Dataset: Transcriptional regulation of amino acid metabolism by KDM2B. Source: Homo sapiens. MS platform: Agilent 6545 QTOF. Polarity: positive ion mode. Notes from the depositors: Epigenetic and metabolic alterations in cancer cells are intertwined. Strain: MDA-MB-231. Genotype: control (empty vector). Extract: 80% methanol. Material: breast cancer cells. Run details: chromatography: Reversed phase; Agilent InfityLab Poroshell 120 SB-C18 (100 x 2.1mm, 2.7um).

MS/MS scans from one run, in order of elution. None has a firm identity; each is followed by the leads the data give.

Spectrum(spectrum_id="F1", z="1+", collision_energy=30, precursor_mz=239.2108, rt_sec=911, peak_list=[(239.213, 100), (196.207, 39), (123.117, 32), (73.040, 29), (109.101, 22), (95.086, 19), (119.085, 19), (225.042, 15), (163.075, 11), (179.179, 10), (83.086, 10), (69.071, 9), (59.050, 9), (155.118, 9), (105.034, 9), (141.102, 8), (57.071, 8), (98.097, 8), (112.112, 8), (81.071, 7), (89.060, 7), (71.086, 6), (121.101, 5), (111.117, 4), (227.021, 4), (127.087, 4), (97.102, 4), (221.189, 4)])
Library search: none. No confident formula. Precursor loses HNCO to 196.207. Small ions: 155.118 C8H15N2O+, 141.102 C7H13N2O+, 127.087 C6H11N2O+, 121.101 C9H13+, 112.112 C7H14N+, 109.101 C8H13+, 98.097 C6H12N+, 97.102 C7H13+, 95.086 C7H11+, 83.086 C6H11+, 81.071 C6H9+, 73.040 C2H5N2O+, 71.086 C5H11+, 59.050 C3H7O+.

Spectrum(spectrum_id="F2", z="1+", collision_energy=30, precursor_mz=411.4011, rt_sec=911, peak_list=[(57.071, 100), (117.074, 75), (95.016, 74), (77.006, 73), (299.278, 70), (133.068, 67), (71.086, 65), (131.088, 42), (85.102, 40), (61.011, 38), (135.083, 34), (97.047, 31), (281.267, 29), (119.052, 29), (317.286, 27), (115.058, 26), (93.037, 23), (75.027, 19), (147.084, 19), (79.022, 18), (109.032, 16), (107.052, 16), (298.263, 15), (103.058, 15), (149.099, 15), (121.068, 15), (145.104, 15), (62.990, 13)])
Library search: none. No confident formula. Small ions: 85.102 C6H13+, 57.071 C4H9+.

Spectrum(spectrum_id="F3", z="1+", collision_energy=30, precursor_mz=258.2783, rt_sec=912, peak_list=[(258.280, 100, "C16H36NO+ precursor"), (226.180, 14), (58.066, 12, "C3H8N+"), (62.061, 4, "C2H8NO+"), (163.149, 4), (240.269, 3, "C16H34N+ loss of H2O"), (180.175, 3), (181.158, 3), (95.086, 3, "C7H11+"), (121.101, 3), (123.117, 2, "C9H15+"), (57.071, 2, "C4H9+"), (149.132, 2), (81.071, 2, "C6H9+"), (109.101, 2, "C8H13+"), (71.086, 2, "C5H11+"), (215.040, 2), (111.080, 2), (83.086, 2, "C6H11+"), (69.071, 2, "C5H9+"), (97.102, 1, "C7H13+"), (71.908, 1), (139.111, 1), (211.916, 1), (229.926, 1), (173.133, 1), (193.803, 1), (208.168, 1)])
The ion is C16H36NO+. Estimated probability 0.93.

Spectrum(spectrum_id="F4", z="1+", collision_energy=30, precursor_mz=288.2522, rt_sec=912, peak_list=[(119.085, 100, "C9H11+"), (135.080, 39), (217.194, 31), (107.049, 29, "C7H7O+"), (215.082, 22), (97.102, 21, "C7H13+"), (57.071, 20, "C4H9+"), (109.101, 19, "C8H13+"), (95.086, 17, "C7H11+"), (235.207, 17, "C16H27O+ loss of 2 H2O + NH3"), (83.086, 14, "C6H11+"), (111.118, 13, "C8H15+"), (69.071, 13, "C5H9+"), (81.071, 13, "C6H9+"), (159.021, 13), (121.101, 11, "C9H13+"), (133.101, 11, "C10H13+"), (71.086, 10, "C5H11+"), (149.134, 10, "C11H17+"), (123.117, 10, "C9H15+"), (147.118, 9, "C11H15+"), (165.127, 8), (137.096, 7, "C9H13O+"), (177.165, 7, "C13H21+"), (161.134, 6), (151.112, 6, "C10H15O+"), (85.102, 6, "C6H13+"), (77.006, 5)])
Ion formula probably C16H34NO3+. Estimated probability 0.77.

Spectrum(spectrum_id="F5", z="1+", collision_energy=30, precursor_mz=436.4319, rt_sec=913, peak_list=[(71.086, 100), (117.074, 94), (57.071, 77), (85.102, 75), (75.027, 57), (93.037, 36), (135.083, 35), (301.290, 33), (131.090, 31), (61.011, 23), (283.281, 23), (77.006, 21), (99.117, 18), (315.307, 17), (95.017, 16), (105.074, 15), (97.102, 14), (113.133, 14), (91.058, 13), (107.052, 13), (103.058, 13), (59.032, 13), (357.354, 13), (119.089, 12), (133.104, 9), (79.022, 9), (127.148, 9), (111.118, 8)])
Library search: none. No confident formula. Small ions: 127.148 C9H19+, 113.133 C8H17+, 99.117 C7H15+, 97.102 C7H13+, 85.102 C6H13+, 71.086 C5H11+.

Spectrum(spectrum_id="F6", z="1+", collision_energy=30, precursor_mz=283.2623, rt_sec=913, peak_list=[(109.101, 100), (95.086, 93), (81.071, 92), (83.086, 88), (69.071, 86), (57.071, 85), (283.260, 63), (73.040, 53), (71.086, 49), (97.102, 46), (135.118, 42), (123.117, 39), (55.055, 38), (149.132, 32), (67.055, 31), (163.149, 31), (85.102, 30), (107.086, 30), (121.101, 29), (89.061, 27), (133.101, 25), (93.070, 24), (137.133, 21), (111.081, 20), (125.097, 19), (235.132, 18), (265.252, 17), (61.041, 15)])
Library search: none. Ranked ion formulas (unconfirmed): C18H35O2+ 0.92. If C18H35O2+: peaks explained: 149.132 C11H17+, 137.133 C10H17+, 135.118 C10H15+, 133.101 C10H13+, 125.097 C8H13O+, 123.117 C9H15+, 121.101 C9H13+, 111.081 C7H11O+, 109.101 C8H13+, 107.086 C8H11+, 97.102 C7H13+, 95.086 C7H11+, 93.070 C7H9+, 85.102 C6H13+, 83.086 C6H11+, 81.071 C6H9+, 71.086 C5H11+, 69.071 C5H9+, 67.055 C5H7+, 57.071 C4H9+, 55.055 C4H7+.

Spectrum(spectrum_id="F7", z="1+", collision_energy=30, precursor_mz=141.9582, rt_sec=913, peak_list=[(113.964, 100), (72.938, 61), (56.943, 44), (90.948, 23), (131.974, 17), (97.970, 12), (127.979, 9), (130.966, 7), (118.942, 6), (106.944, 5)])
Reads as inorganic or metal-containing ion. Estimated probability 0.80.

Spectrum(spectrum_id="F8", z="1+", collision_energy=30, precursor_mz=565.5650, rt_sec=914, peak_list=[(282.280, 100, "C18H36NO+"), (310.312, 95, "C20H40NO+"), (281.293, 23), (309.324, 21), (299.307, 19, "C18H39N2O+"), (327.339, 18), (311.315, 9), (283.281, 8), (71.041, 4)])
[M+H]+ of C36H72N2O2; probably N-[2-(hexadecanoylamino)ethyl]octadecanamide, CCCCCCCCCCCCCCCCCC(=O)NCCNC(=O)CCCCCCCCCCCCCCC or a near isomer. Class: Fatty Acyls. Estimated probability 0.73.
Candidates for C36H72N2O2 [M+H]+, with the chance of each: N-[2-(hexadecanoylamino)ethyl]octadecanamide, CCCCCCCCCCCCCCCCCC(=O)NCCNC(=O)CCCCCCCCCCCCCCC, p=73%; none of these, p=27%

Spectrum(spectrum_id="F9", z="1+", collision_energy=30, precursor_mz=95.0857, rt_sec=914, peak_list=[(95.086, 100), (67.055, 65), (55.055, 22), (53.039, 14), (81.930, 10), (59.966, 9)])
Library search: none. No confident formula. Precursor loses C2H4 to 67.055, C3H6 to 53.039.

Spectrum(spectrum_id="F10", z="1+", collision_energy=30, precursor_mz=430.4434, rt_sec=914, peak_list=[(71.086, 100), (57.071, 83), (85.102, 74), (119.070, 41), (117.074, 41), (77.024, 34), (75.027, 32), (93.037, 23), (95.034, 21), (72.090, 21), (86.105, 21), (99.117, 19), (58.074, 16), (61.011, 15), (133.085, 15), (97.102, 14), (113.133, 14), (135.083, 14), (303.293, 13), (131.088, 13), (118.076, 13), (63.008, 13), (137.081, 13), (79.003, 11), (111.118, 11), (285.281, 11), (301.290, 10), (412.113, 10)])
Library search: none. No confident formula. Small ions: 119.070 C5H11O3+, 113.133 C8H17+, 111.118 C8H15+, 99.117 C7H15+, 97.102 C7H13+, 85.102 C6H13+, 77.024 C2H5O3+, 71.086 C5H11+.

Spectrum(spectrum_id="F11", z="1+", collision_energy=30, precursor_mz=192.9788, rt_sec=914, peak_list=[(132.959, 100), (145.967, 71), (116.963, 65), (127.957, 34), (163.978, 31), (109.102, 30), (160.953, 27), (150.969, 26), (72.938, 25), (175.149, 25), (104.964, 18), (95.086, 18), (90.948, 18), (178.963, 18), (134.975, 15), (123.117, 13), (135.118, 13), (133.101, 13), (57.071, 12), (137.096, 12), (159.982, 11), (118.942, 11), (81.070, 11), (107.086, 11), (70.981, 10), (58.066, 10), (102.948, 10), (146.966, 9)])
Reads as inorganic or metal-containing ion. Estimated probability 0.80.

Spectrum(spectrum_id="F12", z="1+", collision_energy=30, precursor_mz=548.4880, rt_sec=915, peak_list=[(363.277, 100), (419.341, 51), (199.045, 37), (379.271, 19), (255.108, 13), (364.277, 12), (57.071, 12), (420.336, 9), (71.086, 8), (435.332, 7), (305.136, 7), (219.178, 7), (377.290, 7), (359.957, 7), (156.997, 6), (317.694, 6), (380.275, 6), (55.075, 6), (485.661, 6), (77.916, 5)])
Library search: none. No confident formula. Small ions: 71.086 C5H11+, 57.071 C4H9+.

Spectrum(spectrum_id="F13", z="1+", collision_energy=30, precursor_mz=262.2004, rt_sec=916, peak_list=[(97.102, 100, "C7H13+"), (203.142, 75), (83.086, 60, "C6H11+"), (71.086, 56, "C5H11+"), (57.071, 43, "C4H9+"), (84.961, 40), (192.910, 36), (69.071, 35, "C5H9+"), (248.902, 31), (95.085, 30, "C7H11+"), (169.085, 29), (81.071, 27, "C6H9+"), (109.101, 26, "C8H13+"), (121.101, 24, "C9H13+"), (123.080, 23, "C8H11O+"), (179.118, 23), (204.148, 20), (107.086, 19, "C8H11+"), (55.055, 19, "C4H7+"), (173.133, 19, "C13H17+ loss of H11NO4"), (220.905, 19), (54.900, 19), (113.060, 18, "C6H9O2+"), (245.157, 18), (134.007, 17), (111.118, 17, "C8H15+"), (64.926, 16)])
Ion formula probably C13H28NO4+. Estimated probability 0.83.

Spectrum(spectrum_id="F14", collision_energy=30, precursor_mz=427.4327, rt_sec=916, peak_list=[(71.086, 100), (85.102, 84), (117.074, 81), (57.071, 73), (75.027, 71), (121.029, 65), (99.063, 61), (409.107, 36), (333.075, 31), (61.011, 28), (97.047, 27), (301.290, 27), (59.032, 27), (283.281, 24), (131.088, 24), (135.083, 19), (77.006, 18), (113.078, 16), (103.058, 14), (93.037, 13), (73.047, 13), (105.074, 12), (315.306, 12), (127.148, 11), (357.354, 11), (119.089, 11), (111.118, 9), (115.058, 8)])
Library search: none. No confident formula. Small ions: 111.118 C8H15+, 85.102 C6H13+, 71.086 C5H11+.

Spectrum(spectrum_id="F15", z="1+", collision_energy=30, precursor_mz=122.0962, rt_sec=916, peak_list=[(122.097, 100, "C8H12N+ precursor"), (90.904, 5), (79.055, 2, "C6H7+ loss of C2H5N"), (80.050, 1, "C5H6N+ loss of C3H6"), (95.086, 1, "C7H11+ loss of HCN"), (67.055, 1, "C5H7+ loss of C3H5N"), (93.070, 1, "C7H9+ loss of CH3N"), (106.943, 1)])
C8H12N+; most likely C8H11N as [M+H]+. No structure assigned. Estimated probability 0.85.
Candidates for C8H11N [M+H]+, with the chance of each: 2,4,6-Trimethylpyridine, Cc1cc(C)nc(C)c1, p=48%; none of these, p=52%
